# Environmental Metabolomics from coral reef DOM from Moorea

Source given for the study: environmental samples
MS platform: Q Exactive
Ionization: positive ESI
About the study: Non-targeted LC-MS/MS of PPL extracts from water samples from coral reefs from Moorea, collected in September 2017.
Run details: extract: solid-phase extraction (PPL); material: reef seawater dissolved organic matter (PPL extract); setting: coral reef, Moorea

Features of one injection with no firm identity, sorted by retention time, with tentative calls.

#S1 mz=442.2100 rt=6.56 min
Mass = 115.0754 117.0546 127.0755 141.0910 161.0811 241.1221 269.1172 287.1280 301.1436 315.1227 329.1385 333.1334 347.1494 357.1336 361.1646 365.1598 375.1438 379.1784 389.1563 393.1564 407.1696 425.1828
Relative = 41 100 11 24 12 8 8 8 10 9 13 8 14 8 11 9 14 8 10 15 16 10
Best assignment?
Neutral losses: NH3 to 425.1828. By mass alone: 161.0811 C7H13O4+, 141.0910 C8H13O2+, 127.0755 C7H11O2+, 117.0546 C5H9O3+, 115.0754 C6H11O2+. Candidate ion formulas, none certain: C25H29N3NaO3+, score 0.22. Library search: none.

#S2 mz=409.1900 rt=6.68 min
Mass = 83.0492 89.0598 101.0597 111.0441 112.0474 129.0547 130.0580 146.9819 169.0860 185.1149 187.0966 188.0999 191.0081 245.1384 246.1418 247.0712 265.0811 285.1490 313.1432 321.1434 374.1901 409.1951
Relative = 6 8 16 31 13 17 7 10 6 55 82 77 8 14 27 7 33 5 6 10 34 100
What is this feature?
By mass alone: 169.0860 C9H13O3+, 129.0547 C6H9O3+, 111.0441 C6H7O2+, 101.0597 C5H9O2+, 89.0598 C4H9O2+, 83.0492 C5H7O+. No confident formula. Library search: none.

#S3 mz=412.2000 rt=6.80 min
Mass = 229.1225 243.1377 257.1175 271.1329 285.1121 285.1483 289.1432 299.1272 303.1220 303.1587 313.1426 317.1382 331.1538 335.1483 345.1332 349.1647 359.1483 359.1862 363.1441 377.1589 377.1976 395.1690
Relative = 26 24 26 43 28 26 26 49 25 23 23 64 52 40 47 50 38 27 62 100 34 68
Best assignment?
No confident formula. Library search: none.

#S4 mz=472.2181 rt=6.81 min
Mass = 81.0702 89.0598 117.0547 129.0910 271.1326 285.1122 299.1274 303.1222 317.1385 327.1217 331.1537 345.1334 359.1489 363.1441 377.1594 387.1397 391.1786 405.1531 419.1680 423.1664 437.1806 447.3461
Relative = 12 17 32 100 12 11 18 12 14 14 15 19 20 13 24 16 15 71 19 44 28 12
label = [C6H9+] [C4H9O2+] [C5H9O3+] [C7H13O2+] - - - - - - [C19H23O5+ (C3H11NO5 lost)] [C19H21O6+ (C3H13NO4 lost)] [C20H23O6+ (C2H11NO4 lost)] [C19H23O7+ (C3H11NO3 lost)] [C20H25O7+ (C2H9NO3 lost)] - - - - [C21H27O9+ (CH7NO lost)] [C22H29O9+ (H2O + NH3 lost)] -
Identity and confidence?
Likely formula C22H30O10 ([M+NH4]+, ion C22H34NO10+). (p = 0.90)

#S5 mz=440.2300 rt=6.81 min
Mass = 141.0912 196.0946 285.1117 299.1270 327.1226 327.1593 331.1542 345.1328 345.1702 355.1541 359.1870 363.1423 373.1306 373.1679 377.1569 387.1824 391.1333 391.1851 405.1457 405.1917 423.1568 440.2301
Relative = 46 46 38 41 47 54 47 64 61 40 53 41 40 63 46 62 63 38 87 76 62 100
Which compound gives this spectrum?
Likely formula C22H30O8 ([M+NH4]+, ion C22H34NO8+).

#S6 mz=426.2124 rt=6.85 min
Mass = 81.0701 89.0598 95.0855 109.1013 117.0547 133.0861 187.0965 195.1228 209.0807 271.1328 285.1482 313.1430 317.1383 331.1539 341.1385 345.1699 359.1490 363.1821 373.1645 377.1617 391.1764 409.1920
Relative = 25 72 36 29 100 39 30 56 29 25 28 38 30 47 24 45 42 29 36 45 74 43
label = [C6H9+] [C4H9O2+] [C7H11+] [C8H13+] [C5H9O3+] [C6H13O3+] [C9H15O4+] [C8H19O5+] [C11H13O4+] - [C18H21O3+ (C3H11NO5 lost)] [C19H21O4+ (C2H11NO4 lost)] [C18H21O5+ (C3H11NO3 lost)] [C19H23O5+ (C2H9NO3 lost)] [C20H21O5+ (CH11NO3 lost)] [C20H25O5+ (CH7NO3 lost)] [C20H23O6+ (CH9NO2 lost)] - [C21H25O6+ (2 H2O + NH3 lost)] - [C21H27O7+ (H2O + NH3 lost)] -
Which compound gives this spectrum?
Best ion formula, uncertain: C21H32NO8+. (p = 0.89)

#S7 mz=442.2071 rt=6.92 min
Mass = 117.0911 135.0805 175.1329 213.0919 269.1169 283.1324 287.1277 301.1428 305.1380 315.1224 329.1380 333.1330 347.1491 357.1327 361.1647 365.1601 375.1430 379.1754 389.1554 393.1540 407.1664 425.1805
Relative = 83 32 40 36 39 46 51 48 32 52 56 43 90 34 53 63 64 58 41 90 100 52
label = [C6H13O2+] [C9H11O+] [C9H19O3+] [C14H13O2+] - [C18H19O3+ (C3H13NO6 lost)] - [C18H21O4+ (C3H11NO5 lost)] [C17H21O5+ (C4H11NO4 lost)] [C18H19O5+ (C3H13NO4 lost)] [C19H21O5+ (C2H11NO4 lost)] [C18H21O6+ (C3H11NO3 lost)] [C19H23O6+ (C2H9NO3 lost)] [C20H21O6+ (CH11NO3 lost)] [C20H25O6+ (CH7NO3 lost)] [C19H25O7+ (C2H7NO2 lost)] [C20H23O7+ (CH9NO2 lost)] [C20H27O7+ (CH5NO2 lost)] - [C20H25O8+ (CH7NO lost)] - [C21H29O9+ (NH3 lost)]
Annotation?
Ion formula C21H32NO9+; adduct and structure open. (p = 1.00)

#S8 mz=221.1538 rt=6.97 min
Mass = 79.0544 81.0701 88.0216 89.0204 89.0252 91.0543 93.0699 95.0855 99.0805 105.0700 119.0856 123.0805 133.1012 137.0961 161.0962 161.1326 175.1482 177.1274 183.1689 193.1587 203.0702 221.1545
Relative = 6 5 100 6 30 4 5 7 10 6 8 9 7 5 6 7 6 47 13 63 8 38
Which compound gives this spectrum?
Ion formula C14H21O2+; adduct and structure open.

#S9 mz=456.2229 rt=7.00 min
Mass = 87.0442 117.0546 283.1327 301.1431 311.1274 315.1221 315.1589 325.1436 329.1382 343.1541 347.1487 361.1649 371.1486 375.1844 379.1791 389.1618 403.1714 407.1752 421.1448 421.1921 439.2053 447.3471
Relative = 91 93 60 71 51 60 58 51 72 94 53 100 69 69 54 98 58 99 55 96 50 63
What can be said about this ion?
Likely formula C22H30O9 ([M+NH4]+, ion C22H34NO9+).

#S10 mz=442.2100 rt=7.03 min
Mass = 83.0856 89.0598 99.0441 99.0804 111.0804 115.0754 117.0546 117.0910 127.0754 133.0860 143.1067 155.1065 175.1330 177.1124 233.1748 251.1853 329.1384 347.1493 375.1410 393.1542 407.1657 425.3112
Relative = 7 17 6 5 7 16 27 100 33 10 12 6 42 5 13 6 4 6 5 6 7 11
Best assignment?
By mass alone: 155.1065 C9H15O2+, 143.1067 C8H15O2+, 133.0860 C6H13O3+, 127.0754 C7H11O2+, 117.0910 C6H13O2+, 117.0546 C5H9O3+, 115.0754 C6H11O2+, 111.0804 C7H11O+, 99.0441 C5H7O2+, 89.0598 C4H9O2+, 83.0856 C6H11+. Commonly read as 89.0598 (polyethylene glycol unit), though other structures fit. Candidate ion formulas, none certain: C21H33ClN3O5+, score 0.17. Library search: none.

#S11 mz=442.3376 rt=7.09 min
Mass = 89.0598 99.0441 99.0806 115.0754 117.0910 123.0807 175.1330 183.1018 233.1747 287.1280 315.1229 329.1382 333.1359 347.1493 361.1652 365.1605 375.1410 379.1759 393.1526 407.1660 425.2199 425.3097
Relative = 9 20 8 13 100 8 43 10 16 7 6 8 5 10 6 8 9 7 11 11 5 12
label = [C4H9O2+] [C5H7O2+] [C6H11O+] [C6H11O2+] [C6H13O2+] [C8H11O+] [C9H19O3+] [C10H15O3+] [C12H25O4+] - - - - - - - - - - - - -
Identity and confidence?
Tentatively PPG (7), CC(O)COC(C)COC(C)COC(C)COC(C)COC(C)COC(C)CO or a related isomer (C21H44O8, [M+NH4]+). (p = 0.55).
Candidates for C21H44O8 [M+NH4]+, with the chance of each: PPG (7), CC(O)COC(C)COC(C)COC(C)COC(C)COC(C)COC(C)CO 0.08; OCCCOCCCOCCCOCCCOCCCOCCCOCCCO 0.03; other 0.89

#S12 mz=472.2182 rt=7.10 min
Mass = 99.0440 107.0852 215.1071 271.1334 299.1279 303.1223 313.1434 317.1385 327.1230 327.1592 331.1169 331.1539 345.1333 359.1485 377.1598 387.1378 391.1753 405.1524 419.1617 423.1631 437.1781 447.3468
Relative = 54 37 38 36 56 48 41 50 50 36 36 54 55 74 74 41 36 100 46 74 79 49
label = [C5H7O2+] [C8H11+] [C14H15O2+] - - - [C19H21O4+ (C3H13NO6 lost)] - [C19H19O5+ (C3H15NO5 lost)] [C20H23O4+ (C2H11NO6 lost)] - [C19H23O5+ (C3H11NO5 lost)] [C19H21O6+ (C3H13NO4 lost)] [C20H23O6+ (C2H11NO4 lost)] [C20H25O7+ (C2H9NO3 lost)] - [C21H27O7+ (CH7NO3 lost)] - - - - -
What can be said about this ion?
Likely formula C22H30O10 ([M+NH4]+, ion C22H34NO10+). (p = 0.94)

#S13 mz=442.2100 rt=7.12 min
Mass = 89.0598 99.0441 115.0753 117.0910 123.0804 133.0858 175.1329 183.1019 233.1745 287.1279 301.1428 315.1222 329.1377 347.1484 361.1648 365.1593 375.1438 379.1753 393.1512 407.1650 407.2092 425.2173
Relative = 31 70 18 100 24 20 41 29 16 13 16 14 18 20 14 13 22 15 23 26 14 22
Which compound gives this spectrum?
By mass alone: 133.0858 C6H13O3+, 123.0804 C8H11O+, 117.0910 C6H13O2+, 115.0753 C6H11O2+, 99.0441 C5H7O2+, 89.0598 C4H9O2+. Commonly read as 133.0858 (polyethylene glycol unit), 89.0598 (polyethylene glycol unit), though other structures fit. No confident formula. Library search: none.

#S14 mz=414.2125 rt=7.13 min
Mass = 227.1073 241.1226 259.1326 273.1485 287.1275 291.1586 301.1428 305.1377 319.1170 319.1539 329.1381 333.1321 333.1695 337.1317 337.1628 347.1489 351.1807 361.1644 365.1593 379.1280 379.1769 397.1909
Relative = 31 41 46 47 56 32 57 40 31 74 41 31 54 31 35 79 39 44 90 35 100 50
label = [C15H15O2+ (C5H17NO6 lost)] - - [C17H21O3+ (C3H11NO5 lost)] [C17H19O4+ (C3H13NO4 lost)] [C17H23O4+ (C3H9NO4 lost)] [C18H21O4+ (C2H11NO4 lost)] [C17H21O5+ (C3H11NO3 lost)] [C17H19O6+ (C3H13NO2 lost)] [C18H23O5+ (C2H9NO3 lost)] [C19H21O5+ (CH11NO3 lost)] - [C19H25O5+ (CH7NO3 lost)] - - [C19H23O6+ (CH9NO2 lost)] [C19H27O6+ (CH5NO2 lost)] [C20H25O6+ (2 H2O + NH3 lost)] [C19H25O7+ (CH7NO lost)] - - -
Identity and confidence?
Likely formula C20H28O8 ([M+NH4]+, ion C20H32NO8+). (p = 0.98)

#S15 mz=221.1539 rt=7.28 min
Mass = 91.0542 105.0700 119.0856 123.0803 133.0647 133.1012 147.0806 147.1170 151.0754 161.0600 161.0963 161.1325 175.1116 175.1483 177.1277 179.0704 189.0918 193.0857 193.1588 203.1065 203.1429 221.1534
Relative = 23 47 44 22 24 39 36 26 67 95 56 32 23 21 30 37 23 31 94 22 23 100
label = [C7H7+ (C7H14O2 lost)] [C8H9+ (C6H12O2 lost)] [C9H11+ (C5H10O2 lost)] [C8H11O+ (C6H10O lost)] [C9H9O+ (C5H12O lost)] [C10H13+ (C4H8O2 lost)] [C10H11O+ (C4H10O lost)] [C11H15+ (C3H6O2 lost)] [C9H11O2+ (C5H10 lost)] - [C11H13O+ (C3H8O lost)] [C12H17+ (C2H4O2 lost)] [C12H15O+ (C2H6O lost)] [C13H19+ (CH2O2 lost)] [C12H17O+ (C2H4O lost)] - - - [C13H21O+ (CO lost)] - [C14H19O+ (H2O lost)] [C14H21O2+ precursor]
Identity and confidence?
Ion formula C14H21O2+; adduct and structure open. (p = 1.00)

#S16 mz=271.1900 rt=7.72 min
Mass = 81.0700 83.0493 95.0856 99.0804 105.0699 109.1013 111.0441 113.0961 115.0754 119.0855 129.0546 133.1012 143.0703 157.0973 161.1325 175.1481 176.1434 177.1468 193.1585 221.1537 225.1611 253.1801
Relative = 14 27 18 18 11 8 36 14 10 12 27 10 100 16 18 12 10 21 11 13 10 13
label = [C6H9+ (C9H18O4 lost)] [C5H7O+ (C10H20O3 lost)] [C7H11+ (C8H16O4 lost)] [C6H11O+ (C9H16O3 lost)] [C8H9+ (C7H18O4 lost)] [C8H13+ (C7H14O4 lost)] [C6H7O2+ (C9H20O2 lost)] [C7H13O+ (C8H14O3 lost)] [C6H11O2+ (C9H16O2 lost)] [C9H11+ (C6H16O4 lost)] [C6H9O3+ (C9H18O lost)] [C10H13+ (C5H14O4 lost)] [C7H11O3+ (C8H16O lost)] - [C12H17+ (C3H10O4 lost)] [C13H19+ (C2H8O4 lost)] - - [C13H21O+ (C2H6O3 lost)] [C14H21O2+ (CH6O2 lost)] - [C15H25O3+ (H2O lost)]
What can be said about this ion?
Likely formula C15H26O4 ([M+H]+, ion C15H27O4+). (p = 0.86)

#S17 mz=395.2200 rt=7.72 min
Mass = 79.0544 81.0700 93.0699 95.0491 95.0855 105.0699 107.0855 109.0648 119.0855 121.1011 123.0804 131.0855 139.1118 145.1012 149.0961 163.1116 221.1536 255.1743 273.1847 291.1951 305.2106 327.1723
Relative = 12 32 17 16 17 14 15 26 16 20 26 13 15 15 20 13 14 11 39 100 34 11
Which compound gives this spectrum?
By mass alone: 163.1116 C11H15O+, 149.0961 C10H13O+, 145.1012 C11H13+, 139.1118 C9H15O+, 131.0855 C10H11+, 123.0804 C8H11O+, 121.1011 C9H13+, 119.0855 C9H11+, 109.0648 C7H9O+, 107.0855 C8H11+, 105.0699 C8H9+, 95.0855 C7H11+, 95.0491 C6H7O+, 93.0699 C7H9+, 81.0700 C6H9+, 79.0544 C6H7+. No confident formula. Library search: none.

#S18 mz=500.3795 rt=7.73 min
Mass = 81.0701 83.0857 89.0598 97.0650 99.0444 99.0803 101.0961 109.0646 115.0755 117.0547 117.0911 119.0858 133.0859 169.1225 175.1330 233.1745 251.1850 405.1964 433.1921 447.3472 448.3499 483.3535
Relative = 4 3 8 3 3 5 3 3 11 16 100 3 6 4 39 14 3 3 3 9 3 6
label = - - [C4H9O2+] - - [C6H11O+] - - [C6H11O2+] [C5H9O3+] [C6H13O2+] - [C6H13O3+] - [C9H19O3+] [C12H25O4+] - - - - - [C24H51O9+ (NH3 lost)]
What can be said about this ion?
Likely PPG (8), CC(O)COC(C)COC(C)COC(C)COC(C)COC(C)COC(C)COC(C)CO or a close isomer (C24H50O9, [M+NH4]+). (p = 0.71).
Candidates for C24H50O9 [M+NH4]+, with the chance of each: PPG (8), CC(O)COC(C)COC(C)COC(C)COC(C)COC(C)COC(C)COC(C)CO 0.18; other 0.82

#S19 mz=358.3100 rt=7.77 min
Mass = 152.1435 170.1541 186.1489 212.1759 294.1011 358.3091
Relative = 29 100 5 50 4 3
label = [C10H18N+] [C10H20NO+ (C14H20 lost)] - - - [C24H40NO+ precursor]
Which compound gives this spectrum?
Best ion formula, uncertain: C24H40NO+. (p = 0.53)

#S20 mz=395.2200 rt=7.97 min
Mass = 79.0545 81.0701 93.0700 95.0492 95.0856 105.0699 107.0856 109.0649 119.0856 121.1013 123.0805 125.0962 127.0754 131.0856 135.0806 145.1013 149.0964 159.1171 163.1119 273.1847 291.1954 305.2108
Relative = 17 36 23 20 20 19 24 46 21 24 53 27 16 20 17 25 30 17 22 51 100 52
label = [C6H7+] [C6H9+] [C7H9+] [C6H7O+] [C7H11+] [C8H9+] [C8H11+] [C7H9O+] [C9H11+] [C9H13+] [C8H11O+] [C8H13O+] [C7H11O2+] [C10H11+] [C9H11O+] [C11H13+] [C10H13O+] [C12H15+] [C11H15O+] [C18H25O2+ (CH11ClO4 lost)] [C18H27O3+ (CH9ClO3 lost)] [C19H29O3+ (H7ClO3 lost)]
Identity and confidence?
Best ion formula, uncertain: C19H36ClO6+. This ion alone may not settle the call. (p = 0.63)

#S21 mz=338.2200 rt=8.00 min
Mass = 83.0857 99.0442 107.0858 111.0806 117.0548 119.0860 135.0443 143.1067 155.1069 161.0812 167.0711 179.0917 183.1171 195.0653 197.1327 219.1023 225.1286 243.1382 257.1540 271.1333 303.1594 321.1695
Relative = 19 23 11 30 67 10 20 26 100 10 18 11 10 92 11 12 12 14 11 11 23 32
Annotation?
By mass alone: 143.1067 C8H15O2+, 119.0860 C9H11+, 117.0548 C5H9O3+, 111.0806 C7H11O+, 107.0858 C8H11+, 99.0442 C5H7O2+, 83.0857 C6H11+. No confident formula. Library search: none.

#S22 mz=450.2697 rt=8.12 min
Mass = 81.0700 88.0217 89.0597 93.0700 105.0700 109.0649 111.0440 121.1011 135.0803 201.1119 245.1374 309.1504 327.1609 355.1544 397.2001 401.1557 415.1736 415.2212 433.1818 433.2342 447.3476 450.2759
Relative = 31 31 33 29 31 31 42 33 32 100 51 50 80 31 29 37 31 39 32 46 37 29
label = [C6H9+] - [C4H9O2+] [C7H9+] [C8H9+] [C7H9O+] [C6H7O2+] [C9H13+] [C9H11O+] [C10H17O4+] - - - - - - - - - - - -
Annotation?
Best ion formula, uncertain: C21H40NO9+. This scan alone may not settle the call. (p = 0.71)
